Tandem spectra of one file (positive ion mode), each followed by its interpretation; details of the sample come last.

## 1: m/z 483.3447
423.3140 | 123
232.2154 | 141
223.1116 | 149 (C16H15O+)
222.0524 | 162
202.0547 | 262
201.0533 | 999 (C12H9O3+)
173.0586 | 739 (C11H9O2+)
171.0424 | 135 (C11H7O2+)
169.0951 | 130
157.0645 | 173 (C11H9O+)
Interpretation: Best ion formula, uncertain: C31H47O4+. A better scan would help confirm this. Confidence 0.72. Elutes at 22.9 min.

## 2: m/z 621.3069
621.3036 | 211 (C33H51O7P2+ precursor)
509.1840 | 335 (C25H35O7P2+)
453.1216 | 413 (C21H27O7P2+)
297.1187 | 473
279.1136 | 535
244.9944 | 235 (C5H11O7P2+)
223.0506 | 999 (C11H12O3P+)
215.1423 | 249 (C15H19O+)
159.0789 | 240 (C11H11O+)
147.1154 | 260 (C11H15+)
Interpretation: Best ion formula, uncertain: C33H51O7P2+. Confidence 0.58. Elutes at 22.4 min.
Candidates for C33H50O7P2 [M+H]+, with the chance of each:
CC(C)(C)c1ccc(OP2OCC3(CO2)COP(=O)(Oc2ccc(C(C)(C)C)cc2C(C)(C)C)OC3)c(C(C)(C)C)c1, p=0.12
CC(C)(C)c1ccc(OP2OCC3(CO2)COP(Oc2ccc(C(C)(C)C)cc2C(C)(C)CO)OC3)c(C(C)(C)C)c1 (in silico), p=0.05
CC(C)(C)c1ccc(OP2OCC3(CO2)COP(Oc2ccc(C(C)(C)CO)cc2C(C)(C)C)OC3)c(C(C)(C)C)c1 (in silico), p=0.04
other, p=0.79

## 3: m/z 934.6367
731.4049 | 232
675.3469 | 484
639.4158 | 213
637.3035 | 275
581.2366 | 543 (C32H37O10+)
563.2202 | 357
527.2945 | 933 (C31H43O7+)
471.2360 | 999 (C27H35O7+)
415.1721 | 712 (C23H27O7+)
164.0663 | 199
Interpretation: Tentatively CC(C)(C)c1cc(CCC(=O)OCC(CO)(COC(=O)CCc2cc(C(C)(C)C)c(O)c(C(C)(C)C)c2)COC(=O)CCc2cc(C(C)(C)C)c(O)c(C(C)(C)C)c2)cc(C(C)(C)C)c1O (C56H84O10, [M+NH4]+). Confidence 0.66. Elutes at 23.2 min.
Candidates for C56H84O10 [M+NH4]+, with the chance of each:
CC(C)(C)c1cc(CCC(=O)OCC(CO)(COC(=O)CCc2cc(C(C)(C)C)c(O)c(C(C)(C)C)c2)COC(=O)CCc2cc(C(C)(C)C)c(O)c(C(C)(C)C)c2)cc(C(C)(C)C)c1O, p=0.66
other, p=0.34

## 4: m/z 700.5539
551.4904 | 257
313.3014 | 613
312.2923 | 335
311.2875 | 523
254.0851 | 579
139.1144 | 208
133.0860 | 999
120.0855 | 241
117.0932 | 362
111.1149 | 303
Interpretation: Best ion formula, uncertain: C36H78NO11+. A better scan would help confirm this. Elutes at 23.8 min.

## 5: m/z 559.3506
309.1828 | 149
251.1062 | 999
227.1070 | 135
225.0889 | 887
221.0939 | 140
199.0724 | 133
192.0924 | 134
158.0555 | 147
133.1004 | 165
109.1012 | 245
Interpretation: Tentative formulas, best first: C28H52N2O7P+ (100% of fragment height). Small ions: 133.1004 C10H13+, 109.1012 C8H13+. Elutes at 23.3 min.

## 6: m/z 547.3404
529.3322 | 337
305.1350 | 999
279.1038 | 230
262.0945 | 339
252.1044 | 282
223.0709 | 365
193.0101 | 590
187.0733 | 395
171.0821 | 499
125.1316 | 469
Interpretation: Tentative formulas, best first: C27H51N2O7S+ (88% of fragment height). Under C27H51N2O7S+: peaks explained: 529.3322 C27H49N2O6S+, 305.1350 C12H21N2O7+, 279.1038 C15H19O3S+, 223.0709 C10H11N2O4+, 187.0733 C12H11O2+, 171.0821 C9H15OS+, 125.1316 C9H17+. Elutes at 22.9 min.

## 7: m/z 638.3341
509.1839 | 649 (C25H35O7P2+)
453.1211 | 760 (C21H27O7P2+)
397.0536 | 297
297.1239 | 320
279.1096 | 385 (C8H25O6P2+)
244.9993 | 279
223.0496 | 804
215.1408 | 999 (C15H19O+)
187.0338 | 287
137.0938 | 330
Interpretation: Best ion formula, uncertain: C33H54NO7P2+. A better scan would help confirm this. Confidence 0.68. Elutes at 22.4 min.
Candidates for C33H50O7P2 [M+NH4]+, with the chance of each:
CC(C)(C)c1ccc(OP2OCC3(CO2)COP(=O)(Oc2ccc(C(C)(C)C)cc2C(C)(C)C)OC3)c(C(C)(C)C)c1, p=0.34
other, p=0.66

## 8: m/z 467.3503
253.1202 | 796 (C17H17O2+)
239.1056 | 962 (C16H15O2+)
237.1305 | 853
237.0886 | 688 (C16H13O2+)
225.0898 | 766 (C15H13O2+)
223.1097 | 748 (C16H15O+)
199.0775 | 665
187.0748 | 977 (C12H11O2+)
180.0911 | 999
171.0765 | 690
Interpretation: Best ion formula, uncertain: C31H47O3+. Confidence 0.58. Elutes at 24.3 min.
Candidates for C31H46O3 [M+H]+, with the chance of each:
CC1=C(C=CC(C)(O)CCCC(C)CCCC(C)CCCC(C)C)C(=O)c2ccccc2C1=O, p=0.38
other, p=0.62

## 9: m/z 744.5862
221.1386 | 113
197.0812 | 197 (C10H13O4+)
181.0864 | 76 (C10H13O3+)
177.1116 | 274
133.0842 | 999
125.1333 | 95
118.0931 | 73
117.0902 | 273 (C6H13O2+)
113.1318 | 84 (C8H17+)
109.1002 | 105 (C8H13+)
Interpretation: Likely formula C42H79O7P ([M+NH4]+, ion C42H83NO7P+). A better scan would help confirm this. Confidence 0.71. Elutes at 23.4 min.

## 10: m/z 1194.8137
1194.8112 | 318 (C73H112NO12+ precursor)
897.4767 | 203 (C53H69O12+)
841.4097 | 417 (C49H61O12+)
787.4694 | 147 (C48H67O9+)
785.3501 | 540 (C45H53O12+)
731.4099 | 511 (C44H59O9+)
729.2858 | 999 (C41H45O12+)
675.3450 | 461 (C40H51O9+)
619.2885 | 346
563.2285 | 280
Interpretation: [M+NH4]+ of C73H108O12, probably Antioxidant 1010, CC(C)(C)c1cc(CCC(=O)OCC(COC(=O)CCc2cc(C(C)(C)C)c(O)c(C(C)(C)C)c2)(COC(=O)CCc2cc(C(C)(C)C)c(O)c(C(C)(C)C)c2)COC(=O)CCc2cc(C(C)(C)C)c(O)c(C(C)(C)C)c2)cc(C(C)(C)C)c1O. Confidence 0.74. Elutes at 24.4 min.

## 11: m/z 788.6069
177.1116 | 286 (C8H17O4+)
175.0934 | 85
155.1778 | 96 (C11H23+)
133.0852 | 999 (C6H13O3+)
131.0712 | 76
127.1478 | 78 (C9H19+)
117.0909 | 270 (C6H13O2+)
113.1320 | 77 (C8H17+)
111.1156 | 83 (C8H15+)
109.0637 | 93 (C7H9O+)
Interpretation: Tentatively CCCCCCCCCCCCCCCCOCCOCCOCCOCCOCCOCCOCCOCCOCCOCCOCCOCCO or a related isomer (C40H82O13, [M+NH4]+). Likely class: Organooxygen compounds. Confidence 0.54. Elutes at 23.3 min.
Candidates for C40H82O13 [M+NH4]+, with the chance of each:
CCCCCCCCCCCCCCCCOCCOCCOCCOCCOCCOCCOCCOCCOCCOCCOCCOCCO, p=0.54
CCCCCCCCC(CCCCCC)COCCOCCOCCOCCOCCOCCOCCOCCOCCOCCOCCOCCO, p=0.04
other, p=0.42

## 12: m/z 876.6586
876.6491 | 62 (C44H94NO15+ precursor)
401.3631 | 40
313.3127 | 28
263.7999 | 49
177.1115 | 133 (C8H17O4+)
155.1783 | 48 (C11H23+)
133.0843 | 999 (C6H13O3+)
117.0904 | 171 (C6H13O2+)
113.1340 | 53
111.1167 | 95 (C8H15+)
Interpretation: Likely formula C44H90O15 ([M+NH4]+, ion C44H94NO15+). Likely class: Organooxygen compounds. Confidence 0.79. Elutes at 23.2 min.
Candidates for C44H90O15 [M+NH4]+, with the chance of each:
CCCCCCCCCCCCCCCCOCCOCCOCCOCCOCCOCCOCCOCCOCCOCCOCCOCCOCCOCCO, p=0.48
other, p=0.52

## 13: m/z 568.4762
504.3110 | 51
253.0915 | 81
239.1451 | 106
224.0796 | 47
177.1127 | 370
134.0854 | 88
133.0841 | 999
125.1320 | 92 (C9H17+)
117.0899 | 58 (C6H13O2+)
107.0709 | 53 (C4H11O3+)
Interpretation: Best ion formula, uncertain: C30H66NO8+. Confidence 0.58. Elutes at 23.5 min.
Candidates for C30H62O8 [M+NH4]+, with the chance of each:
CCCCCCCCCCCCCCCCOCCOCCOCCOCCOCCOCCOCCO, p=0.44
other, p=0.56

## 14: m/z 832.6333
621.4562 | 32
225.2589 | 52
189.0809 | 67
177.1122 | 202 (C8H17O4+)
167.1805 | 62
133.0862 | 999 (C6H13O3+)
121.0646 | 37
117.0900 | 125 (C6H13O2+)
111.1165 | 76 (C8H15+)
109.0998 | 31
Interpretation: Tentatively CCCCCCCCCCCCCCCCOCCOCCOCCOCCOCCOCCOCCOCCOCCOCCOCCOCCOCCO or a related isomer (C42H86O14, [M+NH4]+). Likely class: Organooxygen compounds. Confidence 0.52. Elutes at 23.3 min.
Candidates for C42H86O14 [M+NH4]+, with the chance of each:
CCCCCCCCCCCCCCCCOCCOCCOCCOCCOCCOCCOCCOCCOCCOCCOCCOCCOCCO, p=0.52
other, p=0.48

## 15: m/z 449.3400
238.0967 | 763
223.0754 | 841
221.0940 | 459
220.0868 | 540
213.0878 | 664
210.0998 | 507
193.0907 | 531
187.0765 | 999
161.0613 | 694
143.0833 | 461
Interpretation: No annotation. Elutes at 24.6 min.

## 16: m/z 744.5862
342.3181 | 198
263.1194 | 193
197.0822 | 999
181.0838 | 283 (C10H13O3+)
163.1475 | 180 (C12H19+)
149.1295 | 164
132.0909 | 176
123.1161 | 564 (C9H15+)
111.1159 | 183 (C8H15+)
109.1011 | 232 (C8H13+)
Interpretation: Best ion formula, uncertain: C42H83NO7P+. A better scan would help confirm this. Confidence 0.68. Elutes at 24.4 min.

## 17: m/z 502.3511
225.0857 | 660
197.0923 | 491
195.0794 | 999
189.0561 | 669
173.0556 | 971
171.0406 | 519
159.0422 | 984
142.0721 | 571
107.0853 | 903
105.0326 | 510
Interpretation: Small ions: 107.0853 C8H11+. Elutes at 22.9 min.

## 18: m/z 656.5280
225.2527 | 97
177.1100 | 254
175.0948 | 93 (C8H15O4+)
169.1877 | 74
133.0850 | 999
131.0701 | 86 (C6H11O3+)
127.1465 | 71 (C9H19+)
117.0899 | 518 (C6H13O2+)
113.1335 | 76
111.1155 | 204 (C8H15+)
Interpretation: Tentatively CCCCCCCCCCCCCCCCOCCOCCOCCOCCOCCOCCOCCOCCOCCO or a related isomer (C34H70O10, [M+NH4]+). Likely class: Organooxygen compounds. Confidence 0.58. Elutes at 23.4 min.
Candidates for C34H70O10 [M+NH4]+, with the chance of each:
CCCCCCCCCCCCCCCCOCCOCCOCCOCCOCCOCCOCCOCCOCCO, p=0.58
other, p=0.42

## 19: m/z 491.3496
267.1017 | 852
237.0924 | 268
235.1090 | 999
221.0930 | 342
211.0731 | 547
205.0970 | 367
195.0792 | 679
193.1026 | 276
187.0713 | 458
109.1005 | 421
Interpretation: Small ions: 109.1005 C8H13+. Elutes at 24.6 min.

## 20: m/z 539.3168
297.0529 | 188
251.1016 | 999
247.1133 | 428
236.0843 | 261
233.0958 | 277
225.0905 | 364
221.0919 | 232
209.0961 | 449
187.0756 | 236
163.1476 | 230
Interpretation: Small ions: 163.1476 C12H19+. Elutes at 25.0 min.

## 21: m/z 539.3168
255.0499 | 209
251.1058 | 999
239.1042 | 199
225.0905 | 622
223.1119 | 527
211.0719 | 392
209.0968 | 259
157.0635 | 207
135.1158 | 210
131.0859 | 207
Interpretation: Small ions: 131.0859 C10H11+. Elutes at 24.4 min.

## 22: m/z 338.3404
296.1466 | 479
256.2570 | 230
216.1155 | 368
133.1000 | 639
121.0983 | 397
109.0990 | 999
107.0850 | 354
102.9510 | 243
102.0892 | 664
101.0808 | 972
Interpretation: Ion formula C22H44NO+; adduct and structure open. A better scan would help confirm this. Much of the strong signal is not assigned to this ion. Elutes at 24.5 min.

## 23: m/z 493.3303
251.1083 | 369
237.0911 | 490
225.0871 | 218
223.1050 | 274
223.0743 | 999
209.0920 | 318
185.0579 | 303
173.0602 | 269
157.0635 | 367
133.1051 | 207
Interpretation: Tentative formulas, best first: C24H49N2O6S+ (100% of fragment height). Elutes at 23.2 min.

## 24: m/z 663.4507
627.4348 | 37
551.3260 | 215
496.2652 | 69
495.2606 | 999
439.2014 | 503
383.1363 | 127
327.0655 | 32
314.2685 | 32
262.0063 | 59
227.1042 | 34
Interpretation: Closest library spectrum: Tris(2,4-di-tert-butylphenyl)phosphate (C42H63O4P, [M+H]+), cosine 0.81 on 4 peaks; too weak to name it. Tentative formulas, best first: C35H69O7P2+ (81% of fragment height). Elutes at 23.0 min.

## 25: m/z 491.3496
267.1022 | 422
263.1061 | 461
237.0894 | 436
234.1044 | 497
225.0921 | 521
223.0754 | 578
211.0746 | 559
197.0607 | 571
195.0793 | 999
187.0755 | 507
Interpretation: Tentative formulas, best first: C25H51N2O5S+ (100% of fragment height). Elutes at 24.1 min.

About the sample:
Organism listed for the study: Environmental
Acquired on: Agilent 6545 LC/Q-TOF
Medium: GAM medium
Treatment: Dantrolene
Dataset: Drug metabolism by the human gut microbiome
Tags: Human microbiome, drug metabolism
Accession: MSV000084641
